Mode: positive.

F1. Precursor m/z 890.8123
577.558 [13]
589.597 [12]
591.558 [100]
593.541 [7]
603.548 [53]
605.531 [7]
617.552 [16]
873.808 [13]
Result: Ion formula probably C56H108NO6+. Retention time: 1696 s.

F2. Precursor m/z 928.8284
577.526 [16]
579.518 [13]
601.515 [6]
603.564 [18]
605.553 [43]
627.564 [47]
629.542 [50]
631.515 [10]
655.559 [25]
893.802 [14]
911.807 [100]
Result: Ion formula probably C59H110NO6+. A better scan would help confirm this. Retention time: 1691 s.

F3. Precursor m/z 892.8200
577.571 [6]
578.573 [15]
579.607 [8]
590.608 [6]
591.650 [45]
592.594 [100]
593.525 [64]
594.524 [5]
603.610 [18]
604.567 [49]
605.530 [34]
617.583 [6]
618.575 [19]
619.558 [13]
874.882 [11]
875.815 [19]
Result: Ion formula probably C56H108NO6+. The selected precursor is its M+2 isotope peak. Retention time: 1689 s.

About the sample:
Organism: Homo sapiens
Instrument: LTQ Velos ETD
Run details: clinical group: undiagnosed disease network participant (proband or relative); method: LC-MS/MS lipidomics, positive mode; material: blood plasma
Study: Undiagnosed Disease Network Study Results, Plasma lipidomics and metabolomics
